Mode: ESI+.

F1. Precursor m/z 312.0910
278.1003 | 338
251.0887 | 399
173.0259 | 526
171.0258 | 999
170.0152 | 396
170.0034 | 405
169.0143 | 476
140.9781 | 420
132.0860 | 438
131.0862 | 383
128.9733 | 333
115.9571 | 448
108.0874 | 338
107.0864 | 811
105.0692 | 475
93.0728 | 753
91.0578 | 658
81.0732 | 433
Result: Low-mass fragments fit 131.0862 C10H11+, 107.0864 C8H11+. Elutes at 14.0 min.

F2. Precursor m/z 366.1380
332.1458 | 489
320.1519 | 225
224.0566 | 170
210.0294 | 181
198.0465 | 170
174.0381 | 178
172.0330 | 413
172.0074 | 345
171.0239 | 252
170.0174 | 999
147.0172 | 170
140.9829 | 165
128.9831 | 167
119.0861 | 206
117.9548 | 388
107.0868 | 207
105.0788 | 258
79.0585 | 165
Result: Low-mass fragments fit 119.0861 C9H11+, 107.0868 C8H11+. Elutes at 15.2 min.

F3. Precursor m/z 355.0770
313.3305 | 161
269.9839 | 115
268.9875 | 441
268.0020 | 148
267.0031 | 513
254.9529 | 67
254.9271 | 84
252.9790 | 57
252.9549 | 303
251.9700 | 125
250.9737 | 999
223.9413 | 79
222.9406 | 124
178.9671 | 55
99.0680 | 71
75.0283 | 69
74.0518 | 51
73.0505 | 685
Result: Likely inorganic or metal-containing ion. (p = 0.80). Elutes at 13.2 min.

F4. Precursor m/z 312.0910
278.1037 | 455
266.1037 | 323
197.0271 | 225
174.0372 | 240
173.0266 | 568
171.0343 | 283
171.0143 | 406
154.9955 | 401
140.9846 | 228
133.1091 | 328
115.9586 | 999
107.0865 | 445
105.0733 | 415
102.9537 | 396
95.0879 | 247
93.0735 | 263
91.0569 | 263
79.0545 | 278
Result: Losses from the precursor: H2S to 278.1037. Low-mass fragments fit 107.0865 C8H11+, 79.0545 C6H7+. Elutes at 14.0 min.

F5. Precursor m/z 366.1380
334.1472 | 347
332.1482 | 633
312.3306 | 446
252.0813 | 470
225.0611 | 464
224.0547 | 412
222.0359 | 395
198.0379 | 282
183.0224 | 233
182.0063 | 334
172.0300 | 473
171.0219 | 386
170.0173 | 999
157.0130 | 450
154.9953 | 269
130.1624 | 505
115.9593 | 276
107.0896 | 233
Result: Unknown. Elutes at 15.3 min.

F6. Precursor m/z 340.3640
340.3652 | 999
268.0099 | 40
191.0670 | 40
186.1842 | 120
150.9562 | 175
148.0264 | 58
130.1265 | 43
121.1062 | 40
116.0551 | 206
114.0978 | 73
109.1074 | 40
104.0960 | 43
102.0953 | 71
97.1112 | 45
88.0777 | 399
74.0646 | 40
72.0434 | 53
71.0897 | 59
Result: No annotation. Elutes at 14.6 min.

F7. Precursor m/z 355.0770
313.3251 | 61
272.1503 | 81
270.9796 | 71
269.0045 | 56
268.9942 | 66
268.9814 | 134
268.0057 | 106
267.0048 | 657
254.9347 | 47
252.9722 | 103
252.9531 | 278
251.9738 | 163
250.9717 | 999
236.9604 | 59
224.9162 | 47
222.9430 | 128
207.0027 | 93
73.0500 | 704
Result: Likely inorganic or metal-containing ion. (p = 0.80). Elutes at 13.2 min.

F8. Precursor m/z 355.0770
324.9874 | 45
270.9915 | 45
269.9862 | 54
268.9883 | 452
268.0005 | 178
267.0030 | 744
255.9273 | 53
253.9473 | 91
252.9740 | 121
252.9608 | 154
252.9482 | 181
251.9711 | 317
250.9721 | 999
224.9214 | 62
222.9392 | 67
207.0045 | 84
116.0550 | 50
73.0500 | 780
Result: Likely inorganic or metal-containing ion. (p = 0.80). Elutes at 13.2 min.

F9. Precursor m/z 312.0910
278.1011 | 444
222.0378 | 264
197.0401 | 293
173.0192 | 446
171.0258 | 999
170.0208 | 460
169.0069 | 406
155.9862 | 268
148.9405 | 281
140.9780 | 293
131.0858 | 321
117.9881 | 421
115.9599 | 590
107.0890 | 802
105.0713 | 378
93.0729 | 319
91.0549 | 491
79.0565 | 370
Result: Low-mass fragments fit 131.0858 C10H11+, 105.0713 C8H9+, 91.0549 C7H7+. Commonly read as 91.0549 (benzyl or tropylium), though other structures fit. Elutes at 14.0 min.

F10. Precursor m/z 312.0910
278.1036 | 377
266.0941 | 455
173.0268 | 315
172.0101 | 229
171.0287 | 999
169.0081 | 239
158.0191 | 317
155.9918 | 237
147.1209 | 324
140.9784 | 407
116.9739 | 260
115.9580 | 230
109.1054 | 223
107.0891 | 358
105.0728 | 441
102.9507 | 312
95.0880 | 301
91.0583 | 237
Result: Losses from the precursor: H2S to 278.1036. Elutes at 14.0 min.

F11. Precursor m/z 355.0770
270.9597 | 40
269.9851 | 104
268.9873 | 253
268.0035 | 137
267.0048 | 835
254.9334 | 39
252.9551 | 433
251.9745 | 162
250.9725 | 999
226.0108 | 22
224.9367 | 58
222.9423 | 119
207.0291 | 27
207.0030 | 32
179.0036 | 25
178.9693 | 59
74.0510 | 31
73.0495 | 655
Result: Likely inorganic or metal-containing ion. (p = 0.80). Elutes at 13.2 min.

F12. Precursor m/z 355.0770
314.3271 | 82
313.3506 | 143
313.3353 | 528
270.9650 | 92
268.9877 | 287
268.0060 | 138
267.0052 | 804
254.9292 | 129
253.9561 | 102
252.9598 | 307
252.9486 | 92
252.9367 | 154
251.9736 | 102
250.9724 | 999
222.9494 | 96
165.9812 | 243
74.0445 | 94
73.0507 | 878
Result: Likely inorganic or metal-containing ion. (p = 0.80). Elutes at 13.3 min.

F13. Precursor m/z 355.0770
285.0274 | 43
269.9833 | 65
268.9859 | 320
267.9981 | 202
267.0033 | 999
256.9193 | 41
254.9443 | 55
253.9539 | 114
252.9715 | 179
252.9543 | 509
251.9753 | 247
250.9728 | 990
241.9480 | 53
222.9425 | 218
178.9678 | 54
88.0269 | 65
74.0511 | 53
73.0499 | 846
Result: Likely inorganic or metal-containing ion. (p = 0.80). Elutes at 13.2 min.

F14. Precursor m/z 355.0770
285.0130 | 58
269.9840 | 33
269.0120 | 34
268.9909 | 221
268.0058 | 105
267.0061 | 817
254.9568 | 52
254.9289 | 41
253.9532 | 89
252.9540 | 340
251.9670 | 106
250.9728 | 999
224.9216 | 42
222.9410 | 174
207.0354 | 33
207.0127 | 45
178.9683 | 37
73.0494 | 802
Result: Likely inorganic or metal-containing ion. (p = 0.80). Elutes at 13.2 min.

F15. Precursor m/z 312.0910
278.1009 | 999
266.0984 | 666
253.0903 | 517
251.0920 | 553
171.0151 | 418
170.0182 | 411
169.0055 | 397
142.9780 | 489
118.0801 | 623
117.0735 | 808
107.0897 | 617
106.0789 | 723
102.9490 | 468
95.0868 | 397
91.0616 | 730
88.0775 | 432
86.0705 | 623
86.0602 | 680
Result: Low-mass fragments fit 95.0868 C7H11+, 86.0602 C4H8NO+. Elutes at 14.3 min.

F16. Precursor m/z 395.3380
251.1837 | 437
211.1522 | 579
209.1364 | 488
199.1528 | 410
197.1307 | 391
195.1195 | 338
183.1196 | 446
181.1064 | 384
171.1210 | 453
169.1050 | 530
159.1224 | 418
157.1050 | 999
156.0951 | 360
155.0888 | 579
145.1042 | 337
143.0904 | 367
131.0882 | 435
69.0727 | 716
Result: No confident match or formula. Elutes at 15.4 min.

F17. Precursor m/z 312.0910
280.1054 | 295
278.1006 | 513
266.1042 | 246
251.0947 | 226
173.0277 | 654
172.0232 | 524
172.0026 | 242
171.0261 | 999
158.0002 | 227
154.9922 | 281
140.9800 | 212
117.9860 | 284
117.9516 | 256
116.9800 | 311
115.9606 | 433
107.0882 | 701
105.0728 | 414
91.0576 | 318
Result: No confident match or formula. Elutes at 14.1 min.

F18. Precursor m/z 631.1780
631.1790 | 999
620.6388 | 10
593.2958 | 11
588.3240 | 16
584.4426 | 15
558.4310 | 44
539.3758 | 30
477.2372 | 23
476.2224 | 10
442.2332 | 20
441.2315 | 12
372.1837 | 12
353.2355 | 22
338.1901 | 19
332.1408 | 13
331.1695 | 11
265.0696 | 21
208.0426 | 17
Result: Unknown. Elutes at 14.9 min.

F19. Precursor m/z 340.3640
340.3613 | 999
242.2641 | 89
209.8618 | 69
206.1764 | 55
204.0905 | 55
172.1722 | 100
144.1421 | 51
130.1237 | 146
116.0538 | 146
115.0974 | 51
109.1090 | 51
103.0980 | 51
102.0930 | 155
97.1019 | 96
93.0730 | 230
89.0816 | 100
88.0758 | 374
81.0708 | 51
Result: Low-mass fragments fit 130.1237 C7H16NO+, 97.1019 C7H13+, 88.0758 C4H10NO+, 81.0708 C6H9+. Elutes at 14.6 min.

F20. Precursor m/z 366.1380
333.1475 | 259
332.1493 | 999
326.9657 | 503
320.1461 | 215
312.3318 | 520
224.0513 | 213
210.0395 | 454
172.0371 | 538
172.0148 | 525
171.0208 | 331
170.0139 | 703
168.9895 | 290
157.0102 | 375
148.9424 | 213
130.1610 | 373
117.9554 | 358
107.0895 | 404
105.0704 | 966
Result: Losses from the precursor: H2S to 332.1493. Low-mass fragments fit 105.0704 C8H9+. Elutes at 15.3 min.

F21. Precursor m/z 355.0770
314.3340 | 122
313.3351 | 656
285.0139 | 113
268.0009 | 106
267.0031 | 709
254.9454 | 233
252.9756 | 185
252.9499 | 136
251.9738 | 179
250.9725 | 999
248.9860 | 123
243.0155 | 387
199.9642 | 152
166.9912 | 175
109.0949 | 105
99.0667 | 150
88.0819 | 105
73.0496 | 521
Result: Likely inorganic or metal-containing ion. This scan alone may not settle the call. (p = 0.78). Elutes at 13.3 min.

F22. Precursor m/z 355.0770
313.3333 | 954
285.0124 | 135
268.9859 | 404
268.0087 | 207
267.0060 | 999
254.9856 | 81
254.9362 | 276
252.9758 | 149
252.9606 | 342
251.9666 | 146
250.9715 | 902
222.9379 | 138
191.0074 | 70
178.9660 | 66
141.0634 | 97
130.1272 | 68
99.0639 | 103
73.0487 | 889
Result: Likely inorganic or metal-containing ion. (p = 0.80). Elutes at 13.3 min.

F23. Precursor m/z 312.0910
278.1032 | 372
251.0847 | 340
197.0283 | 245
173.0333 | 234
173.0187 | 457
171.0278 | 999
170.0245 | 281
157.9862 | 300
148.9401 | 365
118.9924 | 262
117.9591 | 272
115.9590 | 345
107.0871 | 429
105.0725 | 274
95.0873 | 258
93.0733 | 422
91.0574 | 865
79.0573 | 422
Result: Losses from the precursor: H2S to 278.1032. Elutes at 14.0 min.

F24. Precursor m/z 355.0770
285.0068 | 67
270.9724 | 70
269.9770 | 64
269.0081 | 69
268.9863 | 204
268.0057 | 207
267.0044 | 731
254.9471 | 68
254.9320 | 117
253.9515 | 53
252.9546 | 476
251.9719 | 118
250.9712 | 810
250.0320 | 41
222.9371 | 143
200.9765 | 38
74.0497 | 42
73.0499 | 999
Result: Likely inorganic or metal-containing ion. (p = 0.80). Elutes at 13.2 min.

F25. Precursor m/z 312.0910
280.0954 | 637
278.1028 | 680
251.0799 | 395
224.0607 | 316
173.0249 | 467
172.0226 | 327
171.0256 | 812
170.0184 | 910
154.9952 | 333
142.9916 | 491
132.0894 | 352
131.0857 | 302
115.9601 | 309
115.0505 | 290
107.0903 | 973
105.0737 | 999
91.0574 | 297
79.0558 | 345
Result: Losses from the precursor: H2S to 278.1028. Low-mass fragments fit 115.0505 C4H7N2O2+. Elutes at 14.2 min.

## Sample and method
Organism or sample type: Bacillus velezensis and Gaeumannomyces graminis
Acquired on: Xevo G2 Q-Tof
Preparation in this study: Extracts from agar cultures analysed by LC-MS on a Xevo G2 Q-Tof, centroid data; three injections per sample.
Sample: treatment: co-culture with G. graminis; setting: co-culture zone, pathogen side
Dataset: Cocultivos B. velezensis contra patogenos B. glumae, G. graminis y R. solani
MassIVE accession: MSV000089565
